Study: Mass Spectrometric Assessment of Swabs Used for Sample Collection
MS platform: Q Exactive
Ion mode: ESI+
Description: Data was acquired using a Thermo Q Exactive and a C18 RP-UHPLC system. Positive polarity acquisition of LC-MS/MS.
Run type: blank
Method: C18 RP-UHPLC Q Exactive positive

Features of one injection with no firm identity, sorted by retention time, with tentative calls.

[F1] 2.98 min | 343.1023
69.0338=0.04 C4H5O+
81.0337=0.15 C5H5O+
85.0285=0.06 C4H5O2+
97.0285=0.02
109.0285=0.08 C6H5O2+
127.0390=0.02
140.0468=0.08
155.0703=0.06 C8H11O3+
171.0652=0.03
181.0496=1.00 C9H9O4+
182.0529=0.04
199.0601=0.04
325.0917=0.10 C15H17O8+
-> [M+H-H2O]+ of C15H20O10; a weak lead is COc1cc(C(=O)OCC2OC(O)C(O)C(O)C2O)cc(OC)c1O or something close to it. Class: Tannins.
Chance of each structure for C15H20O10 [M+H-H2O]+: COc1cc(C(=O)OCC2OC(O)C(O)C(O)C2O)cc(OC)c1O 0.39; Benzoic acid + 1O, 2MeO, O-Hex, COc1cc(C(=O)OC2OC(CO)C(O)C(O)C2O)cc(OC)c1O 0.05; not listed 0.56

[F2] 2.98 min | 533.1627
181.0499=0.01
189.0523=0.07 C9H10NaO3+
190.0237=0.02
205.0471=0.04 C9H10NaO4+
220.0709=0.30 C10H13NaO4+•
221.0784=0.16 C10H14NaO4+
335.0734=0.08 C14H16NaO8+
503.1499=0.02
533.1631=1.00 C24H30NaO12+ (precursor)
-> Likely formula C24H30O12 ([M+Na]+, ion C24H30NaO12+).

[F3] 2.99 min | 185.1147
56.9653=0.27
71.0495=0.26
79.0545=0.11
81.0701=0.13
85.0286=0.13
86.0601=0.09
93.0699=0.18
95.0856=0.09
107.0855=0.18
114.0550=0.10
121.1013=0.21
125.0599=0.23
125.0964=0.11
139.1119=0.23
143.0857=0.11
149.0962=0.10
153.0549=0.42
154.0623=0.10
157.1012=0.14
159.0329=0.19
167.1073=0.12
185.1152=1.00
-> Likely inorganic or metal-containing ion. A better scan would help confirm this.

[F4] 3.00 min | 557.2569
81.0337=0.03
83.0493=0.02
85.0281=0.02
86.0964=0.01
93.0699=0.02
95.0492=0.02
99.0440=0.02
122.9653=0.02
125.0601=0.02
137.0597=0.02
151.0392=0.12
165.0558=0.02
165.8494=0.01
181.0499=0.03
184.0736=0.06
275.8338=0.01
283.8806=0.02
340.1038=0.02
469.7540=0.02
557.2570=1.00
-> Small ions: 125.0601 C7H9O2+, 99.0440 C5H7O2+, 95.0492 C6H7O+, 93.0699 C7H9+, 86.0964 C5H12N+, 85.0281 C4H5O2+, 83.0493 C5H7O+, 81.0337 C5H5O+.

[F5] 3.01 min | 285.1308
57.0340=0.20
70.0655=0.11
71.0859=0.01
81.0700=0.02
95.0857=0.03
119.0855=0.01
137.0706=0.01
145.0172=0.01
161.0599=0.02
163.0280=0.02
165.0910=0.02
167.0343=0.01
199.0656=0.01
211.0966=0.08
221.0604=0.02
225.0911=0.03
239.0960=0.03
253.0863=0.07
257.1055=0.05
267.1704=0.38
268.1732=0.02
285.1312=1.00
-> Small ions: 95.0857 C7H11+, 70.0655 C4H8N+, 57.0340 C3H5O+.

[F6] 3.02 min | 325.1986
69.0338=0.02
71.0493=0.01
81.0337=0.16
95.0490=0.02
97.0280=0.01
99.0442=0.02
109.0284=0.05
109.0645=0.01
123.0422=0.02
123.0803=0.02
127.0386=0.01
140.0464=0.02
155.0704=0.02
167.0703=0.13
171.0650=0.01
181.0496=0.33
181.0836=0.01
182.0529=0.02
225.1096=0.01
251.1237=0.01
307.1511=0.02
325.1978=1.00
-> Small ions: 109.0284 C6H5O2+, 99.0442 C5H7O2+, 81.0337 C5H5O+, 69.0338 C4H5O+.

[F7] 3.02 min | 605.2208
55.0547=0.08 C4H7+
79.0545=0.28 C6H7+
81.0337=0.39 C5H5O+
81.0702=0.10 C6H9+
83.0493=0.34 C5H7O+
87.0442=0.35 C4H7O2+
89.0599=1.00 C4H9O2+
91.0542=0.11 C7H7+
93.0699=0.15 C7H9+
95.0493=0.11 C6H7O+
101.0597=0.12 C5H9O2+
103.0390=0.58 C4H7O3+
105.0705=0.11 C8H9+
109.0647=0.09 C7H9O+
131.0854=0.12 C10H11+
133.0649=0.09 C9H9O+
133.0860=0.37 C6H13O3+
135.0804=0.12 C9H11O+
140.0682=0.49
149.0960=0.09 C10H13O+
181.0503=0.17 C9H9O4+
605.2172=0.18 C28H38NaO13+ (precursor)
-> Ion formula probably C28H38NaO13+. A better scan would help confirm this.
Chance of each structure for C28H38O13 [M+Na]+: 5,5'-Dimethoxylariciresinol 4-O-glucoside, COc1cc(CC2COC(c3cc(OC)c(OC4OC(CO)C(O)C(O)C4O)c(OC)c3)C2CO)cc(OC)c1O 0.10; Tortoside B (Manglieside E), COc1cc(C2OCC(Cc3cc(OC)c(OC4OC(CO)C(O)C(O)C4O)c(OC)c3)C2CO)cc(OC)c1O 0.05; COc1cc(C2c3cc(OC)c(OC)c(O)c3CC(CO)C2CO)cc(OC)c1OC1OC(CO)C(O)C(O)C1O 0.03; not listed 0.82

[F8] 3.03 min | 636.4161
55.0547=0.03
67.0544=0.04
79.0545=0.09 C6H7+
81.0337=0.15 C5H5O+
81.0702=0.04 C6H9+
83.0493=0.09 C5H7O+
87.0442=0.13 C4H7O2+
89.0598=1.00 C4H9O2+
91.0542=0.03
93.0704=0.03
95.0492=0.10 C6H7O+
97.0649=0.03
107.0491=0.03
109.0649=0.02
119.0854=0.03
129.0703=0.03
131.0707=0.03
131.0862=0.03
133.0861=0.56 C6H13O3+
177.1125=0.18 C8H17O4+
181.0495=0.30 C9H9O4+
447.3457=0.03
-> Ion formula probably C28H62NO14+.
Chance of each structure for C28H58O14 [M+NH4]+: OCCOCCOCCOCCOCCOCCOCCCCOCCOCCOCCOCCOCCOCCO (in silico) 0.14; not listed 0.86
